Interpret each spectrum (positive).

dict(spectrum_id="F1", charge="1+", precursor=377.1811, moz=np.array([87.0441,101.0598,119.0704,119.0853,131.0492,135.0804,137.0597,155.0704,163.0754,271.1329,299.1638,313.1797,341.1749,359.1852]), y=np.array([77,40,42,36,100,33,64,52,66,62,32,33,34,51]), assignment=["C4H7O2+","C5H9O2+","C5H11O3+","C9H11+","C9H7O+","C9H11O+","C8H9O2+","C8H11O3+","C10H11O2+","","","","",""])
Ion C17H29O9+, likely [M+H]+ of C17H28O9; structure open. Class: Carboxylic acids and derivatives. A better scan would help confirm this. (p = 0.93). Eluted at 453 s.

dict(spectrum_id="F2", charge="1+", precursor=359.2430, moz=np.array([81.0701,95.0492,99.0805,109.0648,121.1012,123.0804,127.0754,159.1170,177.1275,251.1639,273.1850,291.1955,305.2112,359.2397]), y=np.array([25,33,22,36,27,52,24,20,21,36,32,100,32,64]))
Mass differences fit 3 H2O to 305.2112. Tentative formulas, best first: C19H35O6+, score 0.76. If right, neutral C19H34O6, [M+H]+. Under C19H35O6+: fragments: 305.2112 C19H29O3+, 291.1955 C18H27O3+, 273.1850 C18H25O2+, 177.1275 C12H17O+, 159.1170 C12H15+, 127.0754 C7H11O2+, 123.0804 C8H11O+, 121.1012 C9H13+, 109.0648 C7H9O+, 99.0805 C6H11O+, 95.0492 C6H7O+, 81.0701 C6H9+. Eluted at 459 s.

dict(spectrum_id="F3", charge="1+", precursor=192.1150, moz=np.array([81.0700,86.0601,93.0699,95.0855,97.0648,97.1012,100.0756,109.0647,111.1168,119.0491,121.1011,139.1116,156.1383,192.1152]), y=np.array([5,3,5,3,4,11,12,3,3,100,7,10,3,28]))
Low-mass fragments fit 139.1116 C9H15O+, 121.1011 C9H13+, 100.0756 C5H10NO+, 97.1012 C7H13+. Eluted at 460 s.

dict(spectrum_id="F4", charge="1+", precursor=211.1331, moz=np.array([81.0700,83.0493,107.0855,119.0855,123.0440,133.1011,135.1167,137.0597,151.1117,155.0703,175.1481,179.1066,193.1221,211.1324]), y=np.array([22,47,28,42,48,78,54,34,38,23,100,33,24,46]), assignment=["C6H9+","C5H7O+","C8H11+","C9H11+ loss of C3H8O3","C7H7O2+ loss of C5H12O","C10H13+ loss of C2H6O3","C10H15+ loss of C2H4O3","C8H9O2+ loss of C4H10O","C10H15O+ loss of C2H4O2","C8H11O3+ loss of C4H8","","C11H15O2+ loss of CH4O","C12H17O2+ loss of H2O","precursor"])
Ion C12H19O3+, likely [M+H]+ of C12H18O3; structure open. (p = 0.73). Eluted at 462 s.

dict(spectrum_id="F5", charge="1+", precursor=500.3795, moz=np.array([99.0805,101.0960,115.0753,117.0910,175.1329,233.1747,251.1850,291.2171,309.2267,483.3525]), y=np.array([4,4,11,100,43,13,4,3,3,6]), assignment=["C6H11O+","","C6H11O2+","C6H13O2+","C9H19O3+","C12H25O4+","","","","C24H51O9+ loss of NH3"])
[M+NH4]+ of C24H50O9, probably PPG (8), CC(O)COC(C)COC(C)COC(C)COC(C)COC(C)COC(C)COC(C)CO. (p = 0.77). Eluted at 464 s.
Possible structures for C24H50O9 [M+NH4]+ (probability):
  PPG (8), CC(O)COC(C)COC(C)COC(C)COC(C)COC(C)COC(C)COC(C)CO: 0.77
  OCCCOCCCOCCCOCCCOCCCOCCCOCCCOCCCO: 0.05
  CC(O)COC(C)COC(C)COC(C)COCC(C)OCC(C)OCC(C)OCC(C)O: 0.04
  none of these: 0.14

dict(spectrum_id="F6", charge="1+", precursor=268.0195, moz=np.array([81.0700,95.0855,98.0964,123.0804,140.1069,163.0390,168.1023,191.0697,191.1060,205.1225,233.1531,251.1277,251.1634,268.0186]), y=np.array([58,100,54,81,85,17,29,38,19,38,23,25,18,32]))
Unassigned. Eluted at 464 s.

dict(spectrum_id="F7", charge="1+", precursor=317.1596, moz=np.array([97.0648,99.0440,123.0440,141.0545,155.0702,159.0652,187.0600,195.1375,197.1171,225.1111,239.1266,243.1226,257.1375,285.1317]), y=np.array([20,7,11,95,7,36,81,8,20,10,17,100,34,18]), assignment=["C6H9O+","C5H7O2+","C7H7O2+","C7H9O3+","C8H11O3+","C7H11O4+","C8H11O5+","C12H19O2+","C11H17O3+","","","C12H19O5+ loss of C3H6O2","C13H21O5+ loss of C2H4O2",""])
Ion C15H25O7+, likely [M+H]+ of C15H24O7; structure open. (p = 0.90). Eluted at 465 s.

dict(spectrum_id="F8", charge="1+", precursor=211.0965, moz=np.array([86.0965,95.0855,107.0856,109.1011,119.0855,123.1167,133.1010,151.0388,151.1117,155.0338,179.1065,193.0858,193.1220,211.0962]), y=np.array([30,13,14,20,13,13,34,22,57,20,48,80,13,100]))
Mass differences fit H2O to 193.0858, C4H8 to 155.0338. Low-mass fragments fit 155.0338 C7H7O4+, 151.1117 C10H15O+, 133.1010 C10H13+, 123.1167 C9H15+, 119.0855 C9H11+, 109.1011 C8H13+, 107.0856 C8H11+, 95.0855 C7H11+. Eluted at 465 s.

dict(spectrum_id="F9", charge="1+", precursor=482.3590, moz=np.array([105.0699,107.0855,124.1121,133.1010,196.1332,228.1596,255.2067,327.1599,341.1751,369.1689,415.1759,433.1871,447.1985,482.3588]), y=np.array([2,2,3,2,11,15,68,2,2,2,2,3,2,100]), assignment=["","","","","C11H18NO2+","C12H22NO3+","C14H27N2O2+","","","","","","","precursor"])
Ion formula probably C26H48N3O5+. (p = 0.56). Eluted at 466 s.

dict(spectrum_id="F10", charge="1+", precursor=228.2323, moz=np.array([81.0702,83.0857,88.0757,93.0698,95.0855,97.1013,109.1012,121.1012,123.1168,133.1013,165.1636,175.1479,211.0966,228.2322]), y=np.array([5,3,5,3,14,5,14,7,4,3,5,8,15,100]), assignment=["C6H9+","C6H11+","C4H10NO+","C7H9+","C7H11+","C7H13+","C8H13+","C9H13+","C9H15+","","C12H21+ loss of C2H9NO","","","precursor"])
Ion formula probably C14H30NO+. (p = 0.66). Eluted at 467 s.
Possible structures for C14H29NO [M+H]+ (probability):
  Tetradecanamide, CCCCCCCCCCCCCC(N)=O: 0.16
  none of these: 0.84

dict(spectrum_id="F11", charge="1+", precursor=321.1699, moz=np.array([91.0542,92.0575,130.1590,171.1171,173.1318,228.2325,229.2355,243.1380,257.1540,261.1489,275.1631,285.1481,303.1587,321.1686]), y=np.array([100,44,24,13,13,27,47,24,15,16,14,16,24,39]), assignment=["C7H7+","","","C13H15+","C13H17+","","","C16H19O2+ loss of C2H6O3","C17H21O2+ loss of CH2O2 + H2O","C16H21O3+ loss of C2H4O2","","C18H21O3+ loss of 2 H2O","C18H23O4+ loss of H2O","precursor"])
Ion C18H25O5+, likely [M+H]+ of C18H24O5; structure open. (p = 0.88). Eluted at 467 s.

dict(spectrum_id="F12", charge="1+", precursor=221.1148, moz=np.array([111.0805,119.0855,121.1015,133.1010,147.0805,147.1163,161.0962,161.1328,175.1118,175.1480,191.1428,203.1063,203.1432,221.1151]), y=np.array([6,9,5,9,5,5,10,6,8,6,5,6,6,100]), assignment=["C7H11O+","C9H11+","C9H13+","C10H13+ loss of CH5NaO3","C10H11O+ loss of CH7NaO2","C11H15+ loss of H3NaO3","C11H13O+ loss of H5NaO2","","","","","","","precursor"])
Ion C11H18NaO3+, likely [M+Na]+ of C11H18O3; structure open. This ion alone may not settle the call. (p = 0.80). Eluted at 468 s.

dict(spectrum_id="F13", charge="1+", precursor=307.1904, moz=np.array([81.0699,118.0651,155.0856,197.1323,211.1114,215.1074,215.1429,220.1171,229.1224,238.1280,239.1429,241.1319,257.1536,266.1059]), y=np.array([3,10,3,6,15,6,8,47,100,5,11,4,13,4]), assignment=["","","","C15H17+","C15H15O+ loss of C3H12O3","","C15H19O+ loss of C3H8O3","","C15H17O2+ loss of C3H10O2","","C17H19O+ loss of CH8O3","","C17H21O2+ loss of CH6O2",""])
Ion C18H27O4+, likely [M+H]+ of C18H26O4; structure open. (p = 0.82). Eluted at 468 s.

dict(spectrum_id="F14", charge="1+", precursor=266.2323, moz=np.array([81.0700,99.0805,101.0962,115.0755,115.1118,117.0910,157.1224,173.1537,175.1329,192.1378,231.1953,234.1489,249.2061]), y=np.array([4,7,31,4,30,100,3,47,18,4,2,5,50]), assignment=["","C6H11O+","C6H13O+","","C7H15O+","C6H13O2+","","C10H21O2+ loss of C3H11NO2","","","","","C13H29O4+ loss of NH3"])
[M+NH4]+ of C13H28O4; best candidate, uncertain: Tri(propylene glycol) butyl ether, CCCCOCC(C)OCC(C)OCC(C)O. Class: Organooxygen compounds. (p = 0.68). Eluted at 475 s.
Possible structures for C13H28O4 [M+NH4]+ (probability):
  Tri(propylene glycol) butyl ether, CCCCOCC(C)OCC(C)OCC(C)O: 0.68
  3-[3-(3-butoxypropoxy)propoxy]propan-1-ol, CCCCOCCCOCCCOCCCO: 0.08
  none of these: 0.24

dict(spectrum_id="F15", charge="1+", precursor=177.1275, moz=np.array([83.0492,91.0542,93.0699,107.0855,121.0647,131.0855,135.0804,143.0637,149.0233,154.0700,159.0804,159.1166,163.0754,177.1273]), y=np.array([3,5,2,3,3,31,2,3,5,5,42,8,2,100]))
Composition C12H17O+; not identified further. Eluted at 476 s.

dict(spectrum_id="F16", charge="1+", precursor=214.1202, moz=np.array([81.0700,93.0572,93.0699,95.0493,95.0854,105.0700,109.1013,119.0855,121.1012,141.0004,158.0269,161.1325,186.0912,214.1200]), y=np.array([7,4,4,5,3,15,4,4,29,8,4,29,3,100]), assignment=["C6H9+","C6H7N+•","C7H9+","C6H7O+","C7H11+","C8H9+","C8H13+","C9H11+ loss of C3H6NNaO","C9H13+ loss of C3H4NNaO","","","C12H17+ loss of NNaO","","precursor"])
Ion formula probably C12H17NNaO+. (p = 0.75). Eluted at 476 s.

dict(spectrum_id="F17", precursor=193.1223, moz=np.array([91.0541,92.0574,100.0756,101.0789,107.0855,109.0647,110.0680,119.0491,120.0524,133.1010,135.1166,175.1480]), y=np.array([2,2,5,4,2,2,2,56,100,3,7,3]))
Composition C12H17O2+; not identified further. Eluted at 479 s.

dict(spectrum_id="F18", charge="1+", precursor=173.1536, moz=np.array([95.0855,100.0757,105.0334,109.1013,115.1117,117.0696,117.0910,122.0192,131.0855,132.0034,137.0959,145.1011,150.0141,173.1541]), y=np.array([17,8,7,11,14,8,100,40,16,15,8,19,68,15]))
Ion C10H21O2+, likely [M+H]+ of C10H20O2; structure open. Eluted at 485 s.

dict(spectrum_id="F19", charge="1+", precursor=294.2639, moz=np.array([97.1012,101.0959,105.0697,115.1118,117.0910,118.0943,133.1010,157.0502,173.1536,231.1384,249.2060,276.2022,277.1433,294.2624]), y=np.array([6,6,4,98,42,4,4,5,100,4,83,7,6,4]), assignment=["C7H13+","C6H13O+","","C7H15O+","C6H13O2+","","C10H13+","","","","C13H29O4+ loss of C2H7N","","","precursor"])
Ion C15H36NO4+, likely [M+NH4]+ of C15H32O4; structure open. (p = 0.88). Eluted at 485 s.
Possible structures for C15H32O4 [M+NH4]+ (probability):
  1-[2-[2-(2-ethoxypropoxy)propoxy]propoxy]butane, CCCCOCC(C)OCC(C)OCC(C)OCC: 0.11
  none of these: 0.89

dict(spectrum_id="F20", charge="1+", precursor=322.2741, moz=np.array([101.0598,116.0706,118.0862,130.0863,135.1168,153.1276,184.1333,186.1490,198.1489,231.1590,252.1958,254.2115,287.1881,322.2747]), y=np.array([81,14,63,44,21,17,61,45,20,22,43,100,22,93]), assignment=["C5H9O2+","C5H10NO2+","C5H12NO2+","C6H12NO2+","C10H15+","C10H17O+","C10H18NO2+","C10H20NO2+","C11H20NO2+","","C15H26NO2+ loss of C5H10","C15H28NO2+ loss of C5H8","","precursor"])
Ion C20H36NO2+, likely [M+H]+ of C20H35NO2; structure open. (p = 0.87). Eluted at 486 s.

dict(spectrum_id="F21", charge="1+", precursor=331.1905, moz=np.array([81.0699,93.0699,95.0855,107.0855,119.0856,121.1011,139.1112,203.1066,267.1743,277.2156,285.1850,295.2263,313.1797,331.1906]), y=np.array([10,10,12,10,11,14,10,85,10,18,14,31,23,100]), assignment=["C6H9+","C7H9+","C7H11+","C8H11+","C9H11+","C9H13+","C9H15O+","C13H15O2+","C19H23O+ loss of CH2O2 + H2O","","C19H25O2+ loss of CH2O2","","C20H25O3+ loss of H2O","precursor"])
[M+H]+ of C20H26O4; best candidate, uncertain: 15-Hydroxy-7-oxodehydroabietic acid, CC(C)(O)c1ccc2c(c1)C(=O)CC1C(C)(C(=O)O)CCCC21C. (p = 0.51). Eluted at 486 s.
Possible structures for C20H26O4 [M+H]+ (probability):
  15-Hydroxy-7-oxodehydroabietic acid, CC(C)(O)c1ccc2c(c1)C(=O)CC1C(C)(C(=O)O)CCCC21C: 0.51
  CCc1c(C(=O)O)ccc2c1CCC1C(C)(C(=O)O)CCCC21C: 0.03
  none of these: 0.46

dict(spectrum_id="F22", charge="1+", precursor=557.2201, moz=np.array([91.0543,107.0853,158.1536,195.0628,213.0739,260.1165,281.0699,281.0993,299.1100,367.1362,385.1459,453.1725,471.1836,557.2183]), y=np.array([3,3,4,28,14,4,3,47,22,24,16,14,10,100]), assignment=["C7H7+","C8H11+","","C8H12NaO4+","C8H14NaO5+","","","C12H18NaO6+","C12H20NaO7+","C16H24NaO8+","C16H26NaO9+","C20H30NaO10+","C20H32NaO11+ loss of C4H6O2","precursor"])
[M+Na]+ of C24H38O13; best candidate, uncertain: CC(O)CC(=O)OC(C)CC(=O)OC(C)CC(=O)OC(C)CC(=O)OC(C)CC(=O)OC(C)CC(=O)O. Class: Carboxylic acids and derivatives. (p = 0.52). Eluted at 487 s.
Possible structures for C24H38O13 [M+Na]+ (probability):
  CC(O)CC(=O)OC(C)CC(=O)OC(C)CC(=O)OC(C)CC(=O)OC(C)CC(=O)OC(C)CC(=O)O: 0.52
  none of these: 0.48

dict(spectrum_id="F23", charge="1+", precursor=362.1810, moz=np.array([87.0442,91.0542,97.0648,107.0855,111.0441,125.0597,143.0703,155.0702,165.0908,208.1692,241.1057,259.1172,344.2947,345.1635]), y=np.array([16,16,13,12,17,14,73,100,13,12,13,16,25,20]), assignment=["C4H7O2+","C7H7+","C6H9O+","C8H11+","C6H7O2+","C7H9O2+","C7H11O3+","C8H11O3+","C10H13O2+","C13H22NO+","","C12H19O6+","",""])
Ion C16H28NO8+, likely [M+NH4]+ of C16H24O8; structure open. A better scan would help confirm this. (p = 0.92). Eluted at 490 s.
Possible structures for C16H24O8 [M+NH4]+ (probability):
  CC1CC(=O)OC(C)CC(=O)OC(C)CC(=O)OC(C)CC(=O)O1: 0.15
  none of these: 0.85

dict(spectrum_id="F24", charge="1+", precursor=349.2012, moz=np.array([105.0701,107.0856,109.1011,119.0490,119.0854,133.1009,145.1012,192.1382,243.1378,271.1328,285.1848,313.1796,331.1906,349.2000]), y=np.array([28,28,30,35,32,27,27,100,30,29,51,39,45,93]), assignment=["C8H9+","C8H11+","C8H13+","C8H7O+","C9H11+","C10H13+","C11H13+","","C16H19O2+","C17H19O3+ loss of C3H10O2","C19H25O2+ loss of CH2O2 + H2O","C20H25O3+ loss of 2 H2O","C20H27O4+ loss of H2O","precursor"])
Ion C20H29O5+, likely [M+H]+ of C20H28O5; structure open. (p = 0.83). Eluted at 490 s.

dict(spectrum_id="F25", charge="1+", precursor=225.1487, moz=np.array([81.0700,91.0542,93.0699,95.0855,107.0855,124.1121,138.1277,147.1168,165.1271,169.0859,180.1746,207.1381,208.1694,225.1485]), y=np.array([11,10,10,10,11,13,10,14,9,83,100,81,10,24]), assignment=["C6H9+","C7H7+","C7H9+","C7H11+","C8H11+","","","C11H15+ loss of C2H6O3","C11H17O+ loss of C2H4O2","C9H13O3+ loss of C4H8","","C13H19O2+ loss of H2O","","precursor"])
Ion C13H21O3+, likely [M+H]+ of C13H20O3; structure open. (p = 0.91). Eluted at 493 s.

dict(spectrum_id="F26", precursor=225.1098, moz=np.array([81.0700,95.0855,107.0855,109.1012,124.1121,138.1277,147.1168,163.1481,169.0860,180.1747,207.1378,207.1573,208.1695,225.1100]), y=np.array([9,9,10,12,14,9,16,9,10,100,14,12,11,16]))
Ion C10H18NaO4+, likely [M+Na]+ of C10H18O4; structure open. Some main peaks are unassigned, so the spectrum may be mixed. Eluted at 495 s.

dict(spectrum_id="F27", precursor=225.1963, moz=np.array([95.0855,107.0856,109.1012,119.0856,143.0259,147.0805,147.1168,165.1277,169.0414,171.1168,180.1747,189.1274,193.1223,207.1383]), y=np.array([16,16,85,17,75,17,56,23,25,29,100,37,36,17]), assignment=["C7H11+","C8H11+","C8H13+","C9H11+","","","C11H15+ loss of C2H10N2O","C11H17O+ loss of C2H8N2","","","C12H22N+ loss of CH3NO","","",""])
Composition C13H25N2O+; not identified further. A better scan would help confirm this. (p = 0.96). Eluted at 496 s.

dict(spectrum_id="F28", charge="1+", precursor=320.2950, moz=np.array([89.0597,91.0542,95.0854,109.1012,113.0962,133.0856,195.1226,212.2376,228.2324,257.1540,285.1483,302.1812,303.1595,320.2946]), y=np.array([5,36,2,3,3,3,5,7,15,3,4,2,5,100]), assignment=["","C7H7+","C7H11+","C8H13+","C7H13O+","","","C14H30N+","C14H30NO+ loss of C7H8","","","","","precursor"])
Ion C21H38NO+, likely [M]+ of C21H38NO; structure open. A better scan would help confirm this. (p = 0.71). Eluted at 497 s.
Possible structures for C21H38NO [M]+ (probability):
  benzyl-(2-hydroxydodecyl)-dimethylazanium, CCCCCCCCCCC(O)C[N+](C)(C)Cc1ccccc1: 0.26
  none of these: 0.74

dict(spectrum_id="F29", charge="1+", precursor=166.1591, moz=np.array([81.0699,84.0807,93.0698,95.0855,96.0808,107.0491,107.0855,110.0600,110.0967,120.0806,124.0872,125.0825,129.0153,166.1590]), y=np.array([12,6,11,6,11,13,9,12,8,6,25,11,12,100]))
Ion formula probably C11H20N+. Possibly formed in the source. Eluted at 500 s.

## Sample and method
Source given for the study: environmental samples
MS platform: Q Exactive
Preparation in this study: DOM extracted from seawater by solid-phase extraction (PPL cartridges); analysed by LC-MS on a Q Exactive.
Sample: material: coral reef seawater dissolved organic matter; method: Q Exactive LC-MS; extract: solid-phase extraction (PPL); setting: coral reef
Study: DOM - Curacao Coral Reef
Keywords: DOM, Coral Reef, Curacao, non-targted Metabolomics
